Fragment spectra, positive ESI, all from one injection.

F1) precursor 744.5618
• 55.0549; I=5 "C4H7+"
• 57.0705; I=9 "C4H9+"
• 60.0450; I=19 "C2H6NO+"
• 67.0549; I=11 "C5H7+"
• 69.0705; I=9 "C5H9+"
• 70.0657; I=6 "C4H8N+"
• 71.0862; I=5 "C5H11+"
• 73.0474; I=3
• 74.0970; I=4 "C4H12N+"
• 81.0706; I=12 "C6H9+"
• 83.0862; I=11 "C6H11+"
• 91.0578; I=9
• 93.0704; I=5 "C7H9+"
• 95.0859; I=13 "C7H11+"
• 97.1015; I=7 "C7H13+"
• 109.1013; I=6 "C8H13+"
• 111.1170; I=4
• 121.1011; I=6 "C9H13+"
• 135.1170; I=4
• 225.0425; I=4
• 244.2271; I=19 "C14H30NO2+"
• 299.0614; I=6
• 300.0656; I=3
• 306.3150; I=36
• 324.3259; I=35 "C21H42NO+"
• 431.3861; I=3
• 532.5084; I=9 "C35H66NO2+"
• 550.5191; I=100 "C35H68NO3+"
C41H78NO10+; most likely C41H77NO10 as [M+H]+. No structure assigned. Retention time: 774 s.
Candidates for C41H77NO10 [M+H]+, with the chance of each: CCCCCCCCCCCCC(O)C(=O)NC(COC1OC(C(=O)O)C(O)C(O)C1O)C(O)CCCCCCCCCC1CC1CCCCCC, p=0.30; other, p=0.70

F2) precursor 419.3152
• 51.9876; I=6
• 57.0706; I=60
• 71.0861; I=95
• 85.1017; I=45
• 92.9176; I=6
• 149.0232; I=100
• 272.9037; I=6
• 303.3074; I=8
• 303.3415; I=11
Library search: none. Formula: undetermined. Fragments with one fitting formula: 149.0232 C8H5O3+, 85.1017 C6H13+, 71.0861 C5H11+. Retention time: 775 s.

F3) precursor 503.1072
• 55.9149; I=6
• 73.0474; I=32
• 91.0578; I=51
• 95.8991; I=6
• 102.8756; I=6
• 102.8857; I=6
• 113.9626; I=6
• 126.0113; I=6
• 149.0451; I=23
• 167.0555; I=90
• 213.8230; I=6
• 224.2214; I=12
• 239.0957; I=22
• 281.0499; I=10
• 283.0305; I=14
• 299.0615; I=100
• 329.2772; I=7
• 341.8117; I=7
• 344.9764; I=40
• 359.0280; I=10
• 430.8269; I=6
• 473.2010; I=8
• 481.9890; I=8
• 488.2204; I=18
Reads as siloxane background ion. Retention time: 787 s.

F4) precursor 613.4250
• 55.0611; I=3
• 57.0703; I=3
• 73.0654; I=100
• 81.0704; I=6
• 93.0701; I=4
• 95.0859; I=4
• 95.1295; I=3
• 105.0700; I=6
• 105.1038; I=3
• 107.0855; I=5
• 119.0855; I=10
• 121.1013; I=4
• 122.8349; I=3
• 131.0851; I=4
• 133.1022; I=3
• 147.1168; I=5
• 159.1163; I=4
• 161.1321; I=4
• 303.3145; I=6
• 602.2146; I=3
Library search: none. Ranked ion formulas (unconfirmed): C41H57O4+ (score 0.64, explains 61%). If right, neutral C41H56O4, [M+H]+. If C41H57O4+: peaks explained: 159.1163 C12H15+, 147.1168 C11H15+, 119.0855 C9H11+, 107.0855 C8H11+, 105.0700 C8H9+, 81.0704 C6H9+, 73.0654 C4H9O+. Retention time: 789 s.

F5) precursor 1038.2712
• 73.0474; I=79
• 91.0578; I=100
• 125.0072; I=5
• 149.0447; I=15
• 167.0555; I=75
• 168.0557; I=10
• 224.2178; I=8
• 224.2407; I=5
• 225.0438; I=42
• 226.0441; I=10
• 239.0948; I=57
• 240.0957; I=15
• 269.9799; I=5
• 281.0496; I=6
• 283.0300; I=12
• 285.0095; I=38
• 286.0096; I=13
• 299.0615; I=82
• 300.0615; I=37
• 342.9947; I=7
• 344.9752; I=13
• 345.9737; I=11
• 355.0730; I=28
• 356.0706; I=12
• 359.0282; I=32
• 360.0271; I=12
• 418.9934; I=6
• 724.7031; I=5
Reads as siloxane background ion. Retention time: 792 s.

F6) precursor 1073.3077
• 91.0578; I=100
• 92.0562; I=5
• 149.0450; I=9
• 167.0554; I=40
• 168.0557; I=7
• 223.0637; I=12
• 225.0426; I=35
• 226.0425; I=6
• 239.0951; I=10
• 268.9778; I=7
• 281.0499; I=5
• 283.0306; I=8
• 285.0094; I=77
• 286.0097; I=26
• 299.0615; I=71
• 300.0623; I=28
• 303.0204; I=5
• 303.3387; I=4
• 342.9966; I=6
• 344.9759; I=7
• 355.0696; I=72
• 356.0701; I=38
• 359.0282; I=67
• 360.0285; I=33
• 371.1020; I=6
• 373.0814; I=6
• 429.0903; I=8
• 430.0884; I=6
Reads as siloxane background ion. Retention time: 794 s.

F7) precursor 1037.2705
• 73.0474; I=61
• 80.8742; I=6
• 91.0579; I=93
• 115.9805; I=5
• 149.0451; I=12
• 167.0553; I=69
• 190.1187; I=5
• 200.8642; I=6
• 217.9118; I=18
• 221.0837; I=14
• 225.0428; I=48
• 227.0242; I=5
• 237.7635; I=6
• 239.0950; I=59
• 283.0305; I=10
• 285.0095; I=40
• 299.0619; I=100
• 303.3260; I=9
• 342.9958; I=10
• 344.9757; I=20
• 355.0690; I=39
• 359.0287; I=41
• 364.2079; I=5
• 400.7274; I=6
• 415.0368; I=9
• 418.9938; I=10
Reads as siloxane background ion. Retention time: 811 s.

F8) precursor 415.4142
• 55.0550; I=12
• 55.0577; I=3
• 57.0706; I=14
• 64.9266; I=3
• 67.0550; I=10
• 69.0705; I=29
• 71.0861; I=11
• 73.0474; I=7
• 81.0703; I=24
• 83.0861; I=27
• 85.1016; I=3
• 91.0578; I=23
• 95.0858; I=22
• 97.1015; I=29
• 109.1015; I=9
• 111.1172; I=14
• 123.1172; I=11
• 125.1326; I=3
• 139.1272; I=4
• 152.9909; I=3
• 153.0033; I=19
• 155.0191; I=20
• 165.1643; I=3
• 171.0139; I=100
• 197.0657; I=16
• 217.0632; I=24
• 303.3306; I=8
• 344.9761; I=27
Ion formula C26H55O3+; adduct and structure open. This scan alone may not settle the call. Retention time: 813 s.

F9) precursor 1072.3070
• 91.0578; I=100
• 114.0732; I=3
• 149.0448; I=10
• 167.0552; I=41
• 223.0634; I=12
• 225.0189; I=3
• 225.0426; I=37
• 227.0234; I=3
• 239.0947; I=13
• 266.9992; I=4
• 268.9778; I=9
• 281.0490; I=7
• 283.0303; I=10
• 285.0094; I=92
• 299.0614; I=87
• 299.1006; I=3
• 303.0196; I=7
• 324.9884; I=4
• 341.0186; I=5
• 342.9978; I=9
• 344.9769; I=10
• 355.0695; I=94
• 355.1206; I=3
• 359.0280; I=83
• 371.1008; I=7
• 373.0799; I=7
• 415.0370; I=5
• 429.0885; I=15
Reads as siloxane background ion. Retention time: 816 s.

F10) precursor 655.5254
• 57.0706; I=10 "C4H9+"
• 60.0451; I=27 "C2H6NO+"
• 67.0548; I=7 "C5H7+"
• 69.0705; I=16 "C5H9+"
• 71.0861; I=8 "C5H11+"
• 81.0704; I=16 "C6H9+"
• 83.0861; I=19 "C6H11+"
• 88.0399; I=9 "C3H6NO2+"
• 95.0860; I=18 "C7H11+"
• 97.1016; I=18 "C7H13+"
• 106.0502; I=64 "C3H8NO3+"
• 109.1016; I=10 "C8H13+"
• 111.1172; I=9 "C8H15+"
• 116.0345; I=19 "C4H6NO3+"
• 121.1014; I=11 "C9H13+"
• 123.1168; I=7 "C9H15+"
• 135.1169; I=11 "C10H15+"
• 137.1328; I=6 "C10H17+"
• 145.0608; I=100 "C5H9N2O3+"
• 149.1324; I=5 "C11H17+"
• 163.0714; I=6 "C5H11N2O4+"
• 233.2264; I=17 "C17H29+"
• 251.2370; I=19 "C17H31O+"
• 280.2634; I=40 "C18H34NO+"
• 308.2584; I=26 "C19H34NO2+"
• 326.2686; I=10
• 395.2906; I=21 "C22H39N2O4+"
• 413.3015; I=13 "C22H41N2O5+"
C37H71N2O7+; most likely C37H70N2O7 as [M+H]+. No structure assigned. Retention time: 823 s.
Candidates for C37H70N2O7 [M+H]+, with the chance of each: CC(C)CCCCCCCCCCCC(=O)OC(CCCCCCCCCCCC(C)C)CC(=O)NCC(=O)NC(CO)C(=O)O, p=0.30; NAGlySer 15:0/17:0, CCCCCCCCCCCCCCC(=O)OC(CCCCCCCC)CCCCCCCC(=O)NCC(=O)NC(CO)C(=O)O, p=0.03; other, p=0.67

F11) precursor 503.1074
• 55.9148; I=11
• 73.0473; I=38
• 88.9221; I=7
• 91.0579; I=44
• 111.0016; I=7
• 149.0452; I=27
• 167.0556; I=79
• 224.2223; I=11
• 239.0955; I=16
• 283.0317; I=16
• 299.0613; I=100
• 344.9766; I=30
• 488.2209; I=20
Reads as siloxane background ion. Retention time: 824 s.

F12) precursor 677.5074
• 74.0969; I=2 "C4H12N+"
• 110.0217; I=2 "C3H5NNaO2+"
• 128.0322; I=12 "C3H7NNaO3+"
• 147.9603; I=2
• 217.1093; I=10 "C13H15NO2+•"
• 303.3252; I=3
• 348.2492; I=4
• 417.2718; I=4
• 435.2827; I=21 "C22H40N2NaO5+"
• 550.5273; I=2
• 572.4562; I=3 "C35H60N2O4+•"
• 590.4744; I=23
• 615.5101; I=2 "C36H68N2NaO4+"
• 659.5005; I=7 "C37H68N2NaO6+"
• 677.5070; I=100 "C37H70N2NaO7+ (precursor)"
C37H70N2NaO7+; most likely C37H70N2O7 as [M+Na]+. No structure assigned. Retention time: 825 s.
Candidates for C37H70N2O7 [M+Na]+, with the chance of each: CC(C)CCCCCCCCCCCC(=O)OC(CCCCCCCCCCCC(C)C)CC(=O)NCC(=O)NC(CO)C(=O)O, p=0.50; NAGlySer 15:0/17:0, CCCCCCCCCCCCCCC(=O)OC(CCCCCCCC)CCCCCCCC(=O)NCC(=O)NC(CO)C(=O)O, p=0.11; CCCC(C)CCCCCCCCCC(CC(=O)NCC(=O)NC(CO)C(=O)O)OC(=O)CCCCCCCCCCCC(C)C, p=0.04; other, p=0.35

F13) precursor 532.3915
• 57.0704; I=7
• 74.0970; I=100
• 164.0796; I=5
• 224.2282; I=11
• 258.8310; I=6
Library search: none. Formula: undetermined. Fragments with one fitting formula: 74.0970 C4H12N+, 57.0704 C4H9+. Retention time: 825 s.

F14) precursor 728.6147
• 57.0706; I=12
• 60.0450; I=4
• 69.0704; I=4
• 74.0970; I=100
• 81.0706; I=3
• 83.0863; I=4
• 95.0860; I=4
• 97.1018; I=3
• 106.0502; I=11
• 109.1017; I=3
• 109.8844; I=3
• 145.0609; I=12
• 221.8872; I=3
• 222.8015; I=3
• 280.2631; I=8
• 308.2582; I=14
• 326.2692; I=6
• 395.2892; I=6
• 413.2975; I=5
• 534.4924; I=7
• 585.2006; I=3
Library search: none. Formula: undetermined. Fragments with one fitting formula: 145.0609 C5H9N2O3+, 106.0502 C3H8NO3+, 74.0970 C4H12N+. Retention time: 825 s.

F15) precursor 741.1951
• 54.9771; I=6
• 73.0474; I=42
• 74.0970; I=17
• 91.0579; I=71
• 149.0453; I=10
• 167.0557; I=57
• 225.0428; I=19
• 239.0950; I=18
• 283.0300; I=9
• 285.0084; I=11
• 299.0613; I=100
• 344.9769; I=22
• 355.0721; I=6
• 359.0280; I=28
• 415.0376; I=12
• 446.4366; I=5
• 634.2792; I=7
Reads as siloxane background ion. Retention time: 830 s.

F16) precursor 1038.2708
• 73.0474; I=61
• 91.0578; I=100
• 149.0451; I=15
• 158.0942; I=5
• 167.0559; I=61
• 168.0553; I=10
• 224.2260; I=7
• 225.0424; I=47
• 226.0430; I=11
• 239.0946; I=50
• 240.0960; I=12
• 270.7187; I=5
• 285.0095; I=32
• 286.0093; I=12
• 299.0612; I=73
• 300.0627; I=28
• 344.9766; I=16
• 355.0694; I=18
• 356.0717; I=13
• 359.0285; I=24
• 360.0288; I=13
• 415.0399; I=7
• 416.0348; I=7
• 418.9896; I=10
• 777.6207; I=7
Reads as siloxane background ion. Retention time: 832 s.

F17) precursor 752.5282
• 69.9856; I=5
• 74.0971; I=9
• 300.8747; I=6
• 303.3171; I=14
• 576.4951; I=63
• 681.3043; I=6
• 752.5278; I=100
Ion formula C40H75NNaO10+; adduct and structure open. Another ion of the same compound would help confirm this. Retention time: 832 s.

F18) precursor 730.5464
• 55.0549; I=6 "C4H7+"
• 56.0502; I=2
• 57.0706; I=5 "C4H9+"
• 60.0451; I=31 "C2H6NO+"
• 67.0549; I=13 "C5H7+"
• 69.0705; I=13 "C5H9+"
• 70.0657; I=6 "C4H8N+"
• 74.0971; I=3
• 79.0549; I=4
• 81.0705; I=14 "C6H9+"
• 83.0862; I=10 "C6H11+"
• 93.0704; I=5 "C7H9+"
• 95.0861; I=15 "C7H11+"
• 97.1017; I=7 "C7H13+"
• 107.0857; I=4
• 109.1015; I=7 "C8H13+"
• 121.1016; I=6 "C9H13+"
• 123.1169; I=3
• 135.1174; I=4 "C10H15+"
• 226.2163; I=3
• 244.2267; I=16 "C14H30NO2+"
• 280.2996; I=4
• 292.2998; I=46 "C20H38N+"
• 303.3343; I=3
• 310.3105; I=41 "C20H40NO+"
• 518.4938; I=11 "C34H64NO2+"
• 536.5038; I=100 "C34H66NO3+"
• 554.5209; I=4
[M+H]+ of C40H75NO10; a weak lead is CCCCCCC=CCCCCCCCCCC(O)C(COC1OC(C(=O)O)C(O)C(O)C1O)NC(=O)C(O)CCCCCCCCCCCC or something close to it. Class: Sphingolipids. Retention time: 834 s.
Candidates for C40H75NO10 [M+H]+, with the chance of each: CCCCCCC=CCCCCCCCCCC(O)C(COC1OC(C(=O)O)C(O)C(O)C1O)NC(=O)C(O)CCCCCCCCCCCC, p=0.69; other, p=0.31

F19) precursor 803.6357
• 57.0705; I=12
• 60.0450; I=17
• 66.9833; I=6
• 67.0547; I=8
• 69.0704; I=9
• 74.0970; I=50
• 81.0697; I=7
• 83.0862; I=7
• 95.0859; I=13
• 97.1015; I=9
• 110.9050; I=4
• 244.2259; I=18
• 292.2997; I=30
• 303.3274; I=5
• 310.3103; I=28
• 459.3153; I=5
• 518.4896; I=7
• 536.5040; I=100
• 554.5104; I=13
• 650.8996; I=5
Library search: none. Formula: undetermined. Fragments with one fitting formula: 97.1015 C7H13+, 95.0859 C7H11+, 83.0862 C6H11+, 81.0697 C6H9+, 74.0970 C4H12N+, 69.0704 C5H9+, 67.0547 C5H7+, 60.0450 C2H6NO+, 57.0705 C4H9+. Retention time: 838 s.

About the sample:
Organism or sample type: Nodularia sphaerocarpa PCC 7804
Acquired on: Q Exactive HF
Extract: solid phase extraction
Setting: shaking flask culture
Material: culture supernatant
Title: Non-targeted metabolomics with extracts of 20 cyanobacterial strains - contribution to microbeMASST
Keywords: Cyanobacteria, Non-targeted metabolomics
